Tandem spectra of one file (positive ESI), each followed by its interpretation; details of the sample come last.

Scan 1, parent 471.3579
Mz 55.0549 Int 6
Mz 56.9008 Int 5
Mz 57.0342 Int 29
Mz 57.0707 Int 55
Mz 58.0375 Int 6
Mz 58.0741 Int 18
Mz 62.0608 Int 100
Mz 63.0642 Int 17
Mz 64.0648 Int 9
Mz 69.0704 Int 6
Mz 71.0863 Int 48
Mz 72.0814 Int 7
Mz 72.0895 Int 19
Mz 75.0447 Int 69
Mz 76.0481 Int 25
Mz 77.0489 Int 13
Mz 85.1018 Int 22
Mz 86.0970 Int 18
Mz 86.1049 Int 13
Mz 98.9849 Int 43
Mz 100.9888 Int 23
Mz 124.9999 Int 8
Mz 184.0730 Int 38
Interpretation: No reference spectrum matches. Formula candidates: C29H47N2O3+ 0.31. By mass alone: 86.0970 C5H12N+, 85.1018 C6H13+, 75.0447 C3H7O2+, 72.0814 C4H10N+, 71.0863 C5H11+, 69.0704 C5H9+, 62.0608 C2H8NO+, 57.0342 C3H5O+, 55.0549 C4H7+. Observed at 1108 s.

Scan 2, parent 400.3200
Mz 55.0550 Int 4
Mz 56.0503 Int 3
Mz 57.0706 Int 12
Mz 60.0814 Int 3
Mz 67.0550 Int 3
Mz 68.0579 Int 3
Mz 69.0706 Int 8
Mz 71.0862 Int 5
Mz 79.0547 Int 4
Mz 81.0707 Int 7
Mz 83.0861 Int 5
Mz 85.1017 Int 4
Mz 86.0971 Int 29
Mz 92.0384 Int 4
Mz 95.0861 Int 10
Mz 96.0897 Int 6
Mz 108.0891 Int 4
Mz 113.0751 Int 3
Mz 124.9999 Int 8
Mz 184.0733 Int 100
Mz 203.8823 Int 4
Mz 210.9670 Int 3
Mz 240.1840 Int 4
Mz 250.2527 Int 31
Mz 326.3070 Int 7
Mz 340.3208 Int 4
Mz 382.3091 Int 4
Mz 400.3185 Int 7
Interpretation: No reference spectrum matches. No confident formula. By mass alone: 95.0861 C7H11+, 86.0971 C5H12N+, 81.0707 C6H9+, 69.0706 C5H9+, 57.0706 C4H9+. Observed at 1060 s.

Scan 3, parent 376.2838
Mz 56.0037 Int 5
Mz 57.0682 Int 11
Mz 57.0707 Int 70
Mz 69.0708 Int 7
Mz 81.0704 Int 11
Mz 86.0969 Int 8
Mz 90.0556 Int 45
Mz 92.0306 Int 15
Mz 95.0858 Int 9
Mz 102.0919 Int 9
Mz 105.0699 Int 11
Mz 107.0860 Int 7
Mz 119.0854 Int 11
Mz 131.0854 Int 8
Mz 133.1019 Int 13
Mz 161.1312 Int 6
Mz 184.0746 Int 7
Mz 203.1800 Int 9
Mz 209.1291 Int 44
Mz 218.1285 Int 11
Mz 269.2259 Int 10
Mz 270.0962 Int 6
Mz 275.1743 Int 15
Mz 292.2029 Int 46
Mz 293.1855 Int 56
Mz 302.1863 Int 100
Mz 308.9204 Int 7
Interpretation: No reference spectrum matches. No confident formula. By mass alone: 133.1019 C10H13+, 131.0854 C10H11+, 119.0854 C9H11+, 107.0860 C8H11+, 105.0699 C8H9+, 102.0919 C5H12NO+, 95.0858 C7H11+, 90.0556 C3H8NO2+, 86.0969 C5H12N+, 81.0704 C6H9+. Observed at 1092 s.

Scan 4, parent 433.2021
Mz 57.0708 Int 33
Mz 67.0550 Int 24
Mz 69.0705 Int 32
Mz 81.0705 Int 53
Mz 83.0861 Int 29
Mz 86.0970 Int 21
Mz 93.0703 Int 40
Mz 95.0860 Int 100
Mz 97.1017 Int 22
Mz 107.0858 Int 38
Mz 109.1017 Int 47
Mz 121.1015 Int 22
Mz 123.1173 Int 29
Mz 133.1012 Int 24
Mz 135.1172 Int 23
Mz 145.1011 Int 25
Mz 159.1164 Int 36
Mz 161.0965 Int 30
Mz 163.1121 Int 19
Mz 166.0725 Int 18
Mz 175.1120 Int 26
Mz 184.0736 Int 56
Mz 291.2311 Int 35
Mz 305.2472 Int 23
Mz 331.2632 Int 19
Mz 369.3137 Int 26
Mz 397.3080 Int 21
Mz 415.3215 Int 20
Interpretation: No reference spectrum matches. No confident formula. By mass alone: 166.0725 C6H8N5O+, 163.1121 C11H15O+, 145.1011 C11H13+, 135.1172 C10H15+, 133.1012 C10H13+, 123.1173 C9H15+, 121.1015 C9H13+, 109.1017 C8H13+, 107.0858 C8H11+, 97.1017 C7H13+, 95.0860 C7H11+, 93.0703 C7H9+, 86.0970 C5H12N+, 83.0861 C6H11+, 81.0705 C6H9+, 69.0705 C5H9+, 67.0550 C5H7+. Observed at 1083 s.

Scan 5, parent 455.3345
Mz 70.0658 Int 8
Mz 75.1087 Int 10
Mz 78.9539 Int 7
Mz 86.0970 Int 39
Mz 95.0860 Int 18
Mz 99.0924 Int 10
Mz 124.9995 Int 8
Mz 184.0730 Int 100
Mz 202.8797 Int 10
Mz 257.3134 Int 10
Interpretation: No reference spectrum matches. No confident formula. By mass alone: 99.0924 C5H11N2+, 95.0860 C7H11+, 86.0970 C5H12N+, 70.0658 C4H8N+. Observed at 1066 s.

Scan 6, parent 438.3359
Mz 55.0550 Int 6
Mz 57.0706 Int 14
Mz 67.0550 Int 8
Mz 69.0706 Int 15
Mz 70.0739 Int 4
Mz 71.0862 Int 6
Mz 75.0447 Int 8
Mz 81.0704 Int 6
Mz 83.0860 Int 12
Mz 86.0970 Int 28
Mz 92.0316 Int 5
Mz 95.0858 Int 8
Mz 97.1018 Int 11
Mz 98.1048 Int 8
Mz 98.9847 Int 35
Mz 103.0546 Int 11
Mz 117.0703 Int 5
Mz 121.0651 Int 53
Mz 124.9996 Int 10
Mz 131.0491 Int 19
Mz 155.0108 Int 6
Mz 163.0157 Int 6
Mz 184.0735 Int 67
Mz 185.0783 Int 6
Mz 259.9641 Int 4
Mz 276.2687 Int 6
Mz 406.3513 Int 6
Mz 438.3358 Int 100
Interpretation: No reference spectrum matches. No confident formula. By mass alone: 121.0651 C8H9O+, 117.0703 C9H9+, 103.0546 C8H7+, 97.1018 C7H13+, 95.0858 C7H11+, 86.0970 C5H12N+, 83.0860 C6H11+, 81.0704 C6H9+, 75.0447 C3H7O2+, 71.0862 C5H11+, 69.0706 C5H9+, 67.0550 C5H7+, 57.0706 C4H9+. Observed at 1088 s.

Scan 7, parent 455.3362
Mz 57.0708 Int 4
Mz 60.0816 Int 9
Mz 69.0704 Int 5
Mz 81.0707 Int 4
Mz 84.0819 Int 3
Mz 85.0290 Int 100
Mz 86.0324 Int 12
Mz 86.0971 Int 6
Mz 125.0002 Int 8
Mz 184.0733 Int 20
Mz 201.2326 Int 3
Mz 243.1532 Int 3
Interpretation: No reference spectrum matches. No confident formula. By mass alone: 86.0971 C5H12N+, 85.0290 C4H5O2+, 69.0704 C5H9+, 60.0816 C3H10N+. Observed at 1095 s.

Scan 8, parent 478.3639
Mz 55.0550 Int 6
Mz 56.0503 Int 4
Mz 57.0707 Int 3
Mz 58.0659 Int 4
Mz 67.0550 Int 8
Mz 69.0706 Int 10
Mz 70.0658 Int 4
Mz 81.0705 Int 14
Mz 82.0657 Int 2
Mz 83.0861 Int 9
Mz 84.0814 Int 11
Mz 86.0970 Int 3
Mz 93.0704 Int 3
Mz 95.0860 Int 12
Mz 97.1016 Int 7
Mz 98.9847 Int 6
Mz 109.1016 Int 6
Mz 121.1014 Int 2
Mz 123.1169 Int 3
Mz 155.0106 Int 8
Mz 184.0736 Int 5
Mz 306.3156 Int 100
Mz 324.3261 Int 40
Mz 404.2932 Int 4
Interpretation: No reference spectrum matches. Formula candidates: C27H48N3O4+ 0.30. By mass alone: 109.1016 C8H13+, 97.1016 C7H13+, 95.0860 C7H11+, 84.0814 C5H10N+, 83.0861 C6H11+, 81.0705 C6H9+, 69.0706 C5H9+, 67.0550 C5H7+. Observed at 1091 s.

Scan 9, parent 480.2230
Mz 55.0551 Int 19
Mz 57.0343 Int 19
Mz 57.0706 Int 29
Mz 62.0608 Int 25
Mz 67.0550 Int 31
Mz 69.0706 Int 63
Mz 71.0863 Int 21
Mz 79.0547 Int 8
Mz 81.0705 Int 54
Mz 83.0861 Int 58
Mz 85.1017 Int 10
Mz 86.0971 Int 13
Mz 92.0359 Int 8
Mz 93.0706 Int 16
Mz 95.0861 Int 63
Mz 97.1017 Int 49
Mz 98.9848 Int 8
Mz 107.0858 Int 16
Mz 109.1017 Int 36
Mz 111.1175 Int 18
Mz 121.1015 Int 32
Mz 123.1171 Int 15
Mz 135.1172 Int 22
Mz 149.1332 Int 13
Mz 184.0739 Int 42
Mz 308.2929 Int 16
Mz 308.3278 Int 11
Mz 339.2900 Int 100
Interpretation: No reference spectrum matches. No confident formula. By mass alone: 149.1332 C11H17+, 135.1172 C10H15+, 123.1171 C9H15+, 121.1015 C9H13+, 111.1175 C8H15+, 109.1017 C8H13+, 107.0858 C8H11+, 97.1017 C7H13+, 95.0861 C7H11+, 93.0706 C7H9+, 86.0971 C5H12N+, 85.1017 C6H13+, 83.0861 C6H11+, 81.0705 C6H9+, 79.0547 C6H7+, 71.0863 C5H11+, 69.0706 C5H9+, 67.0550 C5H7+, 62.0608 C2H8NO+, 57.0706 C4H9+, 57.0343 C3H5O+. Observed at 1102 s.

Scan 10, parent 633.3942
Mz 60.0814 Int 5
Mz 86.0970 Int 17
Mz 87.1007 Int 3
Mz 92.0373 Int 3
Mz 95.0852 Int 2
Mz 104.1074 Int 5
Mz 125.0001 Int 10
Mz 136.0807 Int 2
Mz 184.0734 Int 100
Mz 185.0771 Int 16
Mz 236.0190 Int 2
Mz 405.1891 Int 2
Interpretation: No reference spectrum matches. No confident formula. By mass alone: 104.1074 C5H14NO+, 86.0970 C5H12N+, 60.0814 C3H10N+. Observed at 1074 s.

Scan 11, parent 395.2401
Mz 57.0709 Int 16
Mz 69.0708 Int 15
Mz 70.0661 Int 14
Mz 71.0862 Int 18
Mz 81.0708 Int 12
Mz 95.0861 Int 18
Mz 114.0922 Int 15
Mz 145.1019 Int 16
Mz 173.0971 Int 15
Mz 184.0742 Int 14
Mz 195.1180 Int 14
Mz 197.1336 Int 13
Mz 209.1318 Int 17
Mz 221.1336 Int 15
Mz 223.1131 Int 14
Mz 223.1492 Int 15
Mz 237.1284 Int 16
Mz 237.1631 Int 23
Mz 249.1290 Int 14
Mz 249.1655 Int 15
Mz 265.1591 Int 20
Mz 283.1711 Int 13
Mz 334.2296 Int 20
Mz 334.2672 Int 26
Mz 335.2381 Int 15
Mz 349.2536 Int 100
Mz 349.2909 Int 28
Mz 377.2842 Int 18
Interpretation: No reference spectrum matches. No confident formula. By mass alone: 145.1019 C11H13+, 114.0922 C6H12NO+, 95.0861 C7H11+, 71.0862 C5H11+. Observed at 1088 s.

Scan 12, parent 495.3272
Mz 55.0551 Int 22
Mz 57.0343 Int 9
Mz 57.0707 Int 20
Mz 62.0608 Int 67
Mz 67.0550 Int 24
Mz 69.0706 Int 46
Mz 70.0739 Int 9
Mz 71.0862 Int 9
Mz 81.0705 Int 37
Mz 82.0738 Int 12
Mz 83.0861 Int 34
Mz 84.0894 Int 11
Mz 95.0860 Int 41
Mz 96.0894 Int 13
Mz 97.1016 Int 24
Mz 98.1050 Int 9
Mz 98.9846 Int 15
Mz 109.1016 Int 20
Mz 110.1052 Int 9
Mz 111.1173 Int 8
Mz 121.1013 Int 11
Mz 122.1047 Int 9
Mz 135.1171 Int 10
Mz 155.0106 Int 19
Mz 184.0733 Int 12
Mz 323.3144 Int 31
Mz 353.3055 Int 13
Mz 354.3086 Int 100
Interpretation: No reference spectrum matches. No confident formula. Neutral losses: C2H8NO4P to 354.3086. By mass alone: 135.1171 C10H15+, 121.1013 C9H13+, 111.1173 C8H15+, 109.1016 C8H13+, 97.1016 C7H13+, 95.0860 C7H11+, 83.0861 C6H11+, 81.0705 C6H9+, 71.0862 C5H11+, 69.0706 C5H9+, 67.0550 C5H7+, 62.0608 C2H8NO+. Observed at 1054 s.

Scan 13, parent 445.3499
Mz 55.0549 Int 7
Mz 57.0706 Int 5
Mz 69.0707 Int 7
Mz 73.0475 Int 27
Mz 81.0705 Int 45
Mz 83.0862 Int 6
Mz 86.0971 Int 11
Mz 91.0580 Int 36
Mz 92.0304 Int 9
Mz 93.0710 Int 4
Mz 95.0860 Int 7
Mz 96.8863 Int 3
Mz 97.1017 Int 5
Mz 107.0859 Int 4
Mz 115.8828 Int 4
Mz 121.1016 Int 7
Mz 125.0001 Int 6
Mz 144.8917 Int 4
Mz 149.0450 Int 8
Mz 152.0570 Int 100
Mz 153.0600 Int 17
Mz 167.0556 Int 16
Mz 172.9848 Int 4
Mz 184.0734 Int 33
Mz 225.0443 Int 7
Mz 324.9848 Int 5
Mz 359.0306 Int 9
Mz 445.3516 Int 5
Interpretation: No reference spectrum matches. No confident formula. By mass alone: 149.0450 C5H9O5+, 121.1016 C9H13+, 95.0860 C7H11+, 86.0971 C5H12N+, 83.0862 C6H11+, 81.0705 C6H9+, 69.0707 C5H9+, 57.0706 C4H9+, 55.0549 C4H7+. Observed at 1064 s.

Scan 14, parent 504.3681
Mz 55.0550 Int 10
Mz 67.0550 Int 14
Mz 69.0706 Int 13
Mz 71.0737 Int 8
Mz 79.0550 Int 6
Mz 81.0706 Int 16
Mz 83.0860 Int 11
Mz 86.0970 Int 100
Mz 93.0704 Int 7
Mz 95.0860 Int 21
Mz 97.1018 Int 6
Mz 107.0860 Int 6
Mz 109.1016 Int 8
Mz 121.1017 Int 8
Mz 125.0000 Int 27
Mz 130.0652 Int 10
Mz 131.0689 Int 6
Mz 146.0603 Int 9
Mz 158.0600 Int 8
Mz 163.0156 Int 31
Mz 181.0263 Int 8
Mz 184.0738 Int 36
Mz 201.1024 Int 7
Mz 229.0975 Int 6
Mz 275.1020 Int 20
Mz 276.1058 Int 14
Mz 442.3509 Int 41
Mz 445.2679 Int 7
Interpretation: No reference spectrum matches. No confident formula. By mass alone: 130.0652 C9H8N+, 121.1017 C9H13+, 109.1016 C8H13+, 107.0860 C8H11+, 97.1018 C7H13+, 95.0860 C7H11+, 93.0704 C7H9+, 86.0970 C5H12N+, 83.0860 C6H11+, 81.0706 C6H9+, 79.0550 C6H7+, 69.0706 C5H9+, 67.0550 C5H7+. Observed at 1069 s.

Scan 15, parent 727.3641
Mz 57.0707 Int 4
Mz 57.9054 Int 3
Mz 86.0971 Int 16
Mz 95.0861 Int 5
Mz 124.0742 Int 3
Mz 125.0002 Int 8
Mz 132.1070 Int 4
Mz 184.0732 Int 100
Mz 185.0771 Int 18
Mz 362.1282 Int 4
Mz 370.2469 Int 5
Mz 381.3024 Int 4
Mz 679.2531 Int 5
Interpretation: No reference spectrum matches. No confident formula. By mass alone: 95.0861 C7H11+, 86.0971 C5H12N+. Observed at 1060 s.

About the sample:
Organism or sample type: Caenorhabditis elegans
Instrument: Q Exactive HF
This injection: method: MS2 acquisition: prm; genotype: wild type (N2); material: worm body (endo-metabolome)
Study: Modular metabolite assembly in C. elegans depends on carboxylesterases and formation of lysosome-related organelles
